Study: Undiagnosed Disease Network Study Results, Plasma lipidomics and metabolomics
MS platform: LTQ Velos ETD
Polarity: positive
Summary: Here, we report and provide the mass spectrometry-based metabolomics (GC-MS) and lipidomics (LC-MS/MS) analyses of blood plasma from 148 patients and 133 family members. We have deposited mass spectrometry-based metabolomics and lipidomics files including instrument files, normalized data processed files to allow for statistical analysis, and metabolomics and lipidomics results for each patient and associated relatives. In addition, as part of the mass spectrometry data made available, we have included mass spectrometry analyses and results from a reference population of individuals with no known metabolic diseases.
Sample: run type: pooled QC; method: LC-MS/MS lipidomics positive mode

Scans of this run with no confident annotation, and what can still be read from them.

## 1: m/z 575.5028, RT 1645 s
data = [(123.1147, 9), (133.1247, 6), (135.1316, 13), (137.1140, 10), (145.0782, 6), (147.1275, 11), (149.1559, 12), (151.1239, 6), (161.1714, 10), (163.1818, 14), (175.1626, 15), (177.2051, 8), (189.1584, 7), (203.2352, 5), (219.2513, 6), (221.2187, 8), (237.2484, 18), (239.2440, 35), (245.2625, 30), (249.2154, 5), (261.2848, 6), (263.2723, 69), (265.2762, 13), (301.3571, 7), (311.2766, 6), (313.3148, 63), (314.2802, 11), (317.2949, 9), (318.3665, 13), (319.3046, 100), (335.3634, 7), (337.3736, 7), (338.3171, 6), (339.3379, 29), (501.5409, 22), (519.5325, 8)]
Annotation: Tentative composition C37H67O4+. Much of the strong signal is not assigned to this ion.

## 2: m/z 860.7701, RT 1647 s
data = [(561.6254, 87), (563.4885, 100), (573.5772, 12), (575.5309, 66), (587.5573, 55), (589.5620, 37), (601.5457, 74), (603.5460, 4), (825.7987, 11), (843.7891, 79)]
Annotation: Tentative composition C54H102NO6+.

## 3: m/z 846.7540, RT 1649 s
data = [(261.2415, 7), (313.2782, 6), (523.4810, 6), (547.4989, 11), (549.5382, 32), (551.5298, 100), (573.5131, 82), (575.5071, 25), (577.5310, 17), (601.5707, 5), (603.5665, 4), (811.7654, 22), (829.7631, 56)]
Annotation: Tentative composition C53H100NO6+. This scan alone may not settle the call. Confidence 0.74.
Peak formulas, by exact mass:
- m/z 261.2415 C15H33O3+
- m/z 547.4989 C35H65NO3+•
- m/z 573.5131 C37H67NO3+•

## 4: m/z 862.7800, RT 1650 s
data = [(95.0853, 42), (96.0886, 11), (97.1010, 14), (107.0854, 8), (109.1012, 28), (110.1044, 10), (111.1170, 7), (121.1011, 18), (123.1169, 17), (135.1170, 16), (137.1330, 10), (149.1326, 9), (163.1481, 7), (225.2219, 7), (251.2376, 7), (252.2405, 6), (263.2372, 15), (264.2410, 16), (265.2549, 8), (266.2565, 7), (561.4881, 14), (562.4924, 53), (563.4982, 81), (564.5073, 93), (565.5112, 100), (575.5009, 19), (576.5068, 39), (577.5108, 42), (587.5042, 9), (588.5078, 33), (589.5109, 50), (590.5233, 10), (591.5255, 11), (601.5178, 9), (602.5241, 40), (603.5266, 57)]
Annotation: Tentative composition C54H102NO6+. The selected precursor is its M+2 isotope peak.

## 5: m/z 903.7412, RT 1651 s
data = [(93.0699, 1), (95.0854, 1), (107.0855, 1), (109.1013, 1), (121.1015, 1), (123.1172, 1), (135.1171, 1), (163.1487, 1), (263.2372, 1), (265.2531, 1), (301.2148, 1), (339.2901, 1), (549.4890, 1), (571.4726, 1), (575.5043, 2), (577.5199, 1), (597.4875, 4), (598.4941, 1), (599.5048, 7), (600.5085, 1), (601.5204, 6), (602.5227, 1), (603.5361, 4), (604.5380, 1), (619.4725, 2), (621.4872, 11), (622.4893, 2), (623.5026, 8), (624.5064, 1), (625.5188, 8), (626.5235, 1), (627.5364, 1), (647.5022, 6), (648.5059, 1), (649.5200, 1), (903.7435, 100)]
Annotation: Tentative composition C57H100NaO6+.
Peak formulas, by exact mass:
- m/z 93.0699 C7H9+
- m/z 95.0854 C7H11+
- m/z 107.0855 C8H11+
- m/z 109.1013 C8H13+
- m/z 121.1015 C9H13+
- m/z 123.1172 C9H15+
- m/z 135.1171 C10H15+
- m/z 163.1487 C12H19+
- m/z 263.2372 C18H31O+
- m/z 265.2531 C18H33O+
- m/z 301.2148 C18H30NaO2+
- m/z 339.2901 C21H39O3+
- m/z 549.4890 C35H65O4+
- m/z 619.4725 C39H64NaO4+
- m/z 627.5364 C41H71O4+
- m/z 647.5022 C41H68NaO4+
- m/z 903.7435 C57H100NaO6+ precursor

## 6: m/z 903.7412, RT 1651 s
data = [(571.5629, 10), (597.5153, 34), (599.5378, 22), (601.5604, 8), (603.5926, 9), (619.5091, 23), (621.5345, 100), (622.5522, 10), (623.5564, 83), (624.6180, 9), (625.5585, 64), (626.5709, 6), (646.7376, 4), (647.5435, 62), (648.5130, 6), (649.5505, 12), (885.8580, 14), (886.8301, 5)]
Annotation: Tentative composition C57H100NaO6+. This scan alone may not settle the call. Confidence 0.75.
Peak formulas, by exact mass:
- m/z 625.5585 C42H73O3+
- m/z 647.5435 C44H71O3+

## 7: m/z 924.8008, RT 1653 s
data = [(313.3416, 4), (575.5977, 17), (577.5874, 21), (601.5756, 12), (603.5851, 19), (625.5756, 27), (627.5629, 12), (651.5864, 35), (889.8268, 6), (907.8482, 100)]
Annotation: The ion is C59H106NO6+. This scan alone may not settle the call.

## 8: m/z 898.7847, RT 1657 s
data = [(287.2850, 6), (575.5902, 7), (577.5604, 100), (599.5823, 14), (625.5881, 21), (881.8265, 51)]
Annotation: Tentative composition C57H104NO6+. Confidence 0.52.
Peak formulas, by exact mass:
- m/z 577.5604 C41H71N+•

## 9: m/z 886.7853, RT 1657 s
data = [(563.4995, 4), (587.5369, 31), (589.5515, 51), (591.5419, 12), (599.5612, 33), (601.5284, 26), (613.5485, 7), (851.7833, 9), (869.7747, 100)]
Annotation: The ion is C56H104NO6+.

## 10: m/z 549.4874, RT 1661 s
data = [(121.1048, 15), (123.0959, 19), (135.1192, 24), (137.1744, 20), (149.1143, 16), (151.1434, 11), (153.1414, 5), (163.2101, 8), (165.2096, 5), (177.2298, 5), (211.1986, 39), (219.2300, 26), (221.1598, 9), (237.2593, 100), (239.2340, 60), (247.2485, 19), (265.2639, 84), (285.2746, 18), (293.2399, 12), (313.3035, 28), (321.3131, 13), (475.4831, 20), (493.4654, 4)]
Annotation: Tentative composition C35H65O4+.

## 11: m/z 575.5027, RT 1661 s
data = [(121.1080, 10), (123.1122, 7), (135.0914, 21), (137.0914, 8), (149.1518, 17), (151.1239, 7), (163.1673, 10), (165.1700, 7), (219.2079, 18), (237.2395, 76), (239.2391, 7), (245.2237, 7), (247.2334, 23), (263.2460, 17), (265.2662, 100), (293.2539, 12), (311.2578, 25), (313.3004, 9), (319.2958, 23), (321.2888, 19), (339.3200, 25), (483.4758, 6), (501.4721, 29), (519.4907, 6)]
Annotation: Tentative composition C37H67O4+. This scan alone may not settle the call. Much of the strong signal is not assigned to this ion.

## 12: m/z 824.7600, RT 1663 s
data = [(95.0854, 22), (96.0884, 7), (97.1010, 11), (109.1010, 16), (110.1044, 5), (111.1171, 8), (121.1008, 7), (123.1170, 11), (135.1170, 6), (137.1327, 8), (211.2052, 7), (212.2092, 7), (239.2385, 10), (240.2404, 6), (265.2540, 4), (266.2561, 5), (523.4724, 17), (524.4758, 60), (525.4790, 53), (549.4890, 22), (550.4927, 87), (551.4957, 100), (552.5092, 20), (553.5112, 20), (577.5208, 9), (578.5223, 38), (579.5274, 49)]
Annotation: Tentative composition C51H100NO6+. The selected precursor is its M+2 isotope peak.

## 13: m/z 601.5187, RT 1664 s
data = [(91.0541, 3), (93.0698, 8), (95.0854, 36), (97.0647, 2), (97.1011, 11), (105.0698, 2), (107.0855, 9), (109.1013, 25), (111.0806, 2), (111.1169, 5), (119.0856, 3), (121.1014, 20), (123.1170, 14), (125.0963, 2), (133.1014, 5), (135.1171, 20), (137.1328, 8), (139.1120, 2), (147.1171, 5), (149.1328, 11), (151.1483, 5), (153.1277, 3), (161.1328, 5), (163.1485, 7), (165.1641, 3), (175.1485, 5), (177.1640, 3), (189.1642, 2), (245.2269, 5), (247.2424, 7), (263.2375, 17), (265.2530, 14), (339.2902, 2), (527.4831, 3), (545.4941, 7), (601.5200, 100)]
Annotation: Tentative composition C39H69O4+. Confidence 0.85.
Peak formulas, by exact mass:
- m/z 91.0541 C7H7+
- m/z 93.0698 C7H9+
- m/z 95.0854 C7H11+
- m/z 97.0647 C6H9O+
- m/z 97.1011 C7H13+
- m/z 105.0698 C8H9+
- m/z 107.0855 C8H11+
- m/z 109.1013 C8H13+
- m/z 111.0806 C7H11O+
- m/z 111.1169 C8H15+
- m/z 119.0856 C9H11+
- m/z 121.1014 C9H13+
- m/z 123.1170 C9H15+
- m/z 125.0963 C8H13O+
- m/z 133.1014 C10H13+
- m/z 135.1171 C10H15+
- m/z 137.1328 C10H17+
- m/z 139.1120 C9H15O+
- m/z 147.1171 C11H15+
- m/z 149.1328 C11H17+
- m/z 151.1483 C11H19+
- m/z 153.1277 C10H17O+
- m/z 161.1328 C12H17+
- m/z 163.1485 C12H19+
- m/z 165.1641 C12H21+
- m/z 175.1485 C13H19+
- m/z 177.1640 C13H21+
- m/z 189.1642 C14H21+
- m/z 245.2269 C18H29+
- m/z 247.2424 C18H31+
- m/z 263.2375 C18H31O+
- m/z 265.2530 C18H33O+
- m/z 339.2902 C21H39O3+
- m/z 527.4831 C36H63O2+ (loss of C3H6O2)
- m/z 545.4941 C36H65O3+ (loss of C3H4O)
- m/z 601.5200 C39H69O4+ precursor

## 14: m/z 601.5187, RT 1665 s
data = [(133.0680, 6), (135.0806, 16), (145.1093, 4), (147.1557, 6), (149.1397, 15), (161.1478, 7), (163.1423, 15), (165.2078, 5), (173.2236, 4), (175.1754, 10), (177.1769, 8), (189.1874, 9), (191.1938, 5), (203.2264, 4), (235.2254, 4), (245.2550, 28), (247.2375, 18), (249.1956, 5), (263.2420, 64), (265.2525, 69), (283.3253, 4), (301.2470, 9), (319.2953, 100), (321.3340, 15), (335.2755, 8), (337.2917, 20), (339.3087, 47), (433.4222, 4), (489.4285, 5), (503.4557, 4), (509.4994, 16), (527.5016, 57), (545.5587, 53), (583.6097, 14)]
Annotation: Tentative composition C39H69O4+. Much of the strong signal is not assigned to this ion.

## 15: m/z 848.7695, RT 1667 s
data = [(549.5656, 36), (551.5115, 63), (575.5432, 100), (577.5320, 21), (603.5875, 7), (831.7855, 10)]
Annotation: Tentative composition C53H102NO6+. This scan alone may not settle the call.

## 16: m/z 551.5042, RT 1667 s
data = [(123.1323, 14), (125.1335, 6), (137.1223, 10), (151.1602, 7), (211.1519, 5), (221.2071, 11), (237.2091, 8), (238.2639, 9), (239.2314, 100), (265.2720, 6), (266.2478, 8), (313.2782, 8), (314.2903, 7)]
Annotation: The ion is C35H67O4+. This scan alone may not settle the call.
